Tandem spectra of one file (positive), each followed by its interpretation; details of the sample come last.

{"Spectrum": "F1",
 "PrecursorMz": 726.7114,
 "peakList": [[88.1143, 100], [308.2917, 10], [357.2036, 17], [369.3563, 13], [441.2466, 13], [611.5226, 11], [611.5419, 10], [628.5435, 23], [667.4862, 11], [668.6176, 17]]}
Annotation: Ion formula probably C49H92NO2+. Elutes at 521 s.

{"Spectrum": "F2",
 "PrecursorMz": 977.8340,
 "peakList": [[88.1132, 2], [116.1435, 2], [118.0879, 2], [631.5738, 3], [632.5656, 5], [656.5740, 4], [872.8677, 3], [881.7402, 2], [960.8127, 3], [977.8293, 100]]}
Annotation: Ion formula probably C63H110NO6+. What was isolated is the M+1 isotope of that ion. Elutes at 634 s.

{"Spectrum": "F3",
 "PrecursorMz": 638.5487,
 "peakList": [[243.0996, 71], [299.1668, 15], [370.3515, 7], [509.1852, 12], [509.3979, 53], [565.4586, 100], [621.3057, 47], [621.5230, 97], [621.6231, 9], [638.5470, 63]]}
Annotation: Neutral losses: NH3 to 621.5230. Formula candidates: C37H72N3O5+ 0.09. Elutes at 551 s.

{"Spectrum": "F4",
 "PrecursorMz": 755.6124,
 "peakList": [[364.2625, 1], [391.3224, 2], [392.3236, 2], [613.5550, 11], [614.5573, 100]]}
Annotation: Formula candidates: C43H83N2O8+ 0.08. Elutes at 439 s.

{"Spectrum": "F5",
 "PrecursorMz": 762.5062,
 "peakList": [[184.0733, 6], [185.0788, 2], [186.0780, 2], [577.5207, 8], [582.5457, 2, "C36H72NO4+"], [599.4981, 3], [600.5560, 5], [621.4849, 19, "C39H66NaO4+"], [719.4578, 10], [762.5068, 100, "C41H74NNaO8P+ precursor"]]}
Annotation: Ion formula probably C41H74NNaO8P+. Likely class: Glycerophospholipids. A better scan would help confirm this. Elutes at 380 s.

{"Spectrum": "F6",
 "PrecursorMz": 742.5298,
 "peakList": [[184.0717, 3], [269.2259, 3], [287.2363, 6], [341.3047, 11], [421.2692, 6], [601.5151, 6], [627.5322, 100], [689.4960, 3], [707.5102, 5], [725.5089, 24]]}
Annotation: Ion C41H77NO8P+, likely [M+NH4]+ of C41H73O8P; structure open. Elutes at 578 s.

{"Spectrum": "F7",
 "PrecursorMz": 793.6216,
 "peakList": [[184.0732, 79, "C5H15NO4P+"], [185.0758, 13], [606.5505, 7], [607.5544, 5], [608.5577, 18], [651.5305, 6], [652.5359, 100], [734.5682, 4], [735.5706, 42, "C44H80O6P+"], [791.0585, 2]]}
Annotation: Tentatively the lipid SM 41:5;O2 (C46H85N2O6P, [M+H]+). Elutes at 388 s.

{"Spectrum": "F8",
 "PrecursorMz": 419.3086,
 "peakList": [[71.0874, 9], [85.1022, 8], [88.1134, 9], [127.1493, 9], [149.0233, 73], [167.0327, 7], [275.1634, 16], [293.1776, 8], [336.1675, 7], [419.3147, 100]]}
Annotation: Low-mass fragments fit 127.1493 C9H19+, 85.1022 C6H13+. Elutes at 887 s.

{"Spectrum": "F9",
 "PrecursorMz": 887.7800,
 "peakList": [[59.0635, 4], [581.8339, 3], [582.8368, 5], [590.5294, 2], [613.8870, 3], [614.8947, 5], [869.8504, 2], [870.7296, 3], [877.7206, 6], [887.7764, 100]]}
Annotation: The ion is C55H103N2O6+. Another ion of the same compound would help confirm this. Elutes at 610 s.

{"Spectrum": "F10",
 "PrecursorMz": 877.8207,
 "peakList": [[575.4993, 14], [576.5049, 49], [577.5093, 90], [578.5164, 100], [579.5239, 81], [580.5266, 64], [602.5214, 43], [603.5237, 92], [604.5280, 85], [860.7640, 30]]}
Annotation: Ion formula probably C56H109O6+. Another ion of the same compound would help confirm this. Much of the strong signal is not assigned to this ion. Elutes at 625 s.

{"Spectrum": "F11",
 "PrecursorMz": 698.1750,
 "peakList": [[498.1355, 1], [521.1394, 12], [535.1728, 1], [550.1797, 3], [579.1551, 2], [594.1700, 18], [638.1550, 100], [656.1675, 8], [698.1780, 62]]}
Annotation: Neutral losses: C2H4O2 to 638.1550. Formula candidates: C26H36NO21+ 0.13. Elutes at 449 s.

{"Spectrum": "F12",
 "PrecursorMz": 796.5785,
 "peakList": [[184.0735, 27, "C5H15NO4P+"], [612.5643, 5], [613.5688, 38, "C38H78O3P+"], [655.5634, 100, "C43H75O4+"], [736.5634, 7, "C43H79NO6P+"], [737.5629, 76]]}
Annotation: Ion formula probably C45H83NO8P+. Likely class: Glycerophospholipids. Elutes at 442 s.

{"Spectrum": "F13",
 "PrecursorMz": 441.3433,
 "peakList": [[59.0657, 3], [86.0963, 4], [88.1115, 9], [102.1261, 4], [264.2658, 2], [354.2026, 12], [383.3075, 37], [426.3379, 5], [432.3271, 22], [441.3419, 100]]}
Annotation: Low-mass fragments fit 88.1115 C5H14N+, 86.0963 C5H12N+. Elutes at 517 s.

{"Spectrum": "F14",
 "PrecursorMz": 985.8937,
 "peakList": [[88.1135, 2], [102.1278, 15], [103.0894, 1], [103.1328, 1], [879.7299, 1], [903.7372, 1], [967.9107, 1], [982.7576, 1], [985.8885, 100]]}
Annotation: Ion formula probably C63H118NO6+. Likely class: Glycerolipids. What was isolated is the M+1 isotope of that ion. Elutes at 629 s.

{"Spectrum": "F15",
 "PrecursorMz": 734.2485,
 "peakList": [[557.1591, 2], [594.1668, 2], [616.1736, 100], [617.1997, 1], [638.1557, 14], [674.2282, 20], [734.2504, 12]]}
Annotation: Neutral losses: C2H4O2 to 674.2282. Formula candidates: C31H44NO19+ 0.22. Elutes at 480 s.

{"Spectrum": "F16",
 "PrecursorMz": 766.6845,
 "peakList": [[467.4077, 17, "C29H55O4+"], [493.4261, 20, "C31H57O4+"], [495.4396, 11, "C31H59O4+"], [521.4553, 10, "C33H61O4+"], [523.4690, 4], [549.4863, 6, "C35H65O4+"], [551.5016, 7, "C35H67O4+"], [577.5151, 9], [651.5317, 5], [766.6929, 100, "C47H92NO6+ precursor"]]}
Annotation: Ion formula probably C47H92NO6+. A better scan would help confirm this. Elutes at 589 s.

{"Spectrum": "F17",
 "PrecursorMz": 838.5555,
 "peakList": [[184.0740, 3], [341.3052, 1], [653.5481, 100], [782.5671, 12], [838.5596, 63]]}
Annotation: Ion formula probably C46H81NO10P+. Elutes at 381 s.

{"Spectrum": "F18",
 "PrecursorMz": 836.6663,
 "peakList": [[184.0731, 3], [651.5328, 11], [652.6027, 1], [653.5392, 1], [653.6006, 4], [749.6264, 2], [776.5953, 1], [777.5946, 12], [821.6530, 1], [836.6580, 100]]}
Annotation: Likely the lipid SM 42:2;O2 (C47H93N2O6P, [M+Na]+). What was isolated is the M+1 isotope of that ion. Elutes at 450 s.

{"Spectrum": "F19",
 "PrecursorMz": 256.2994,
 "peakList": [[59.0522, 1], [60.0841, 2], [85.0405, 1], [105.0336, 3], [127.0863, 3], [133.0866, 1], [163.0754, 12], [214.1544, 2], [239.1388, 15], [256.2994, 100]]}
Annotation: Ion formula probably C17H38N+. This spectrum alone may not be enough to confirm it. Elutes at 1105 s.

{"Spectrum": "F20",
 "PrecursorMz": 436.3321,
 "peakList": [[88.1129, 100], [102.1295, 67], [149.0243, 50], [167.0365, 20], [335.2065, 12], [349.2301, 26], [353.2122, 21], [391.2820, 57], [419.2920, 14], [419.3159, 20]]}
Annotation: Low-mass fragments fit 88.1129 C5H14N+. Elutes at 666 s.

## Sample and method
Organism: Homo sapiens
Treatment: rest
Clinical group: scleroderma, high risk, normal pulmonary pressures
Material: plasma
Method: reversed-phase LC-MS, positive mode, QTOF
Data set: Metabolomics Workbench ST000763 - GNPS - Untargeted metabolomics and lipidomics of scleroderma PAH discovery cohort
